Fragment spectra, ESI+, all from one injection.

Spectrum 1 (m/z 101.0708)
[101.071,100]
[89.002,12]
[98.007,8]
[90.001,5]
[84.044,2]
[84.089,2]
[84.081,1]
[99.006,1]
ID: Best ion formula, uncertain: C4H9N2O+. The call may need more than this one scan. RT = 583 s

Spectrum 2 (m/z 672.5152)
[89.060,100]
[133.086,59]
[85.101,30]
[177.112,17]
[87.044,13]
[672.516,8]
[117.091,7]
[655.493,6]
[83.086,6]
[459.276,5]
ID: Small ions: 133.086 C6H13O3+, 117.091 C6H13O2+, 89.060 C4H9O2+, 87.044 C4H7O2+, 85.101 C6H13+, 83.086 C6H11+. Often a marker: 133.086 (polyethylene glycol unit), 89.060 (polyethylene glycol unit); isomers are possible. RT = 402 s

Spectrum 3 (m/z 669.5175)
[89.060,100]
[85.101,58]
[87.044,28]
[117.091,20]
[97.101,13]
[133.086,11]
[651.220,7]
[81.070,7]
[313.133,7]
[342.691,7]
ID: Likely formula C35H72O11 ([M+H]+, ion C35H73O11+). Class: Organooxygen compounds. (p = 0.94). RT = 435 s.
Assigned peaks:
  133.086: C6H13O3+
  117.091: C6H13O2+
  97.101: C7H13+
  89.060: C4H9O2+
  87.044: C4H7O2+
  85.101: C6H13+
  81.070: C6H9+
Possible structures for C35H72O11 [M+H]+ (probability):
  CCCCCCCCCCCCOCCOCCOCCOCCOCCOCCOCCOCCOCCOCCOC(C)C 14%
  CCCCCCCCCCCCOCCOCCOCCOCC(C)OCC(C)OCC(C)OCCOCCOCCOCCO (in silico) 6%
  other 80%

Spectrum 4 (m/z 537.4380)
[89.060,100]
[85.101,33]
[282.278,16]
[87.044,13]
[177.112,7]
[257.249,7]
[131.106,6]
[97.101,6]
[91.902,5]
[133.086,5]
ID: Likely formula C29H60O8 ([M+H]+, ion C29H61O8+). Class: Organooxygen compounds. (p = 0.82). RT = 444 s.
Assigned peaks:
  131.106: C7H15O2+
  97.101: C7H13+
  87.044: C4H7O2+
  85.101: C6H13+
Possible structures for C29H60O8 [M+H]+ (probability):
  CCCCCCCCCCCCOCCOCCOCCOCCOCCOCCOCCOC(C)C 11%
  CCCCCCCCCCCCOCCOCCOCCOCCOCCCCCOCCOCCO 10%
  CCCCCCCCCCCCOCC(C)OCC(C)OCC(C)OCCOCCOCCOCCO 4%
  other 75%

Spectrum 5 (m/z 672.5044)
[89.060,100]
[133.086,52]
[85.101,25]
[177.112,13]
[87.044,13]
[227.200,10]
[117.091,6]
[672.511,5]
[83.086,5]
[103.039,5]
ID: Candidate ion formulas, none certain: C37H70NO9+ 0.81. If right, neutral C37H66O9, [M+NH4]+. If C37H70NO9+: main product ions: 227.200 C14H27O2+, 117.091 C6H13O2+, 103.039 C4H7O3+, 87.044 C4H7O2+, 85.101 C6H13+, 83.086 C6H11+. RT = 401 s

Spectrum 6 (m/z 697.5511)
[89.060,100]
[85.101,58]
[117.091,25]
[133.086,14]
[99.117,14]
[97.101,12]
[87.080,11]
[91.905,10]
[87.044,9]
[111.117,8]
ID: Small ions: 133.086 C6H13O3+, 117.091 C6H13O2+, 111.117 C8H15+, 99.117 C7H15+, 97.101 C7H13+, 89.060 C4H9O2+, 87.080 C5H11O+, 87.044 C4H7O2+, 85.101 C6H13+. Often a marker: 89.060 (polyethylene glycol unit); isomers are possible. RT = 464 s

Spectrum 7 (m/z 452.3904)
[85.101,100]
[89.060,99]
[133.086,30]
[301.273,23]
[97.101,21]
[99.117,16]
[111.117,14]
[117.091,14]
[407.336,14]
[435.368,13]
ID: Small ions: 133.086 C6H13O3+, 117.091 C6H13O2+, 111.117 C8H15+, 99.117 C7H15+, 97.101 C7H13+, 89.060 C4H9O2+, 85.101 C6H13+. Often a marker: 133.086 (polyethylene glycol unit), 89.060 (polyethylene glycol unit); isomers are possible. RT = 430 s

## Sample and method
Source given for the study: Homo sapiens
MS platform: Q Exactive
Preparation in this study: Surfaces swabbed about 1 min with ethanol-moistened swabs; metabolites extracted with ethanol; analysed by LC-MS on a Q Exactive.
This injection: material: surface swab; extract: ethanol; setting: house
Data set: Homechem LCMS data
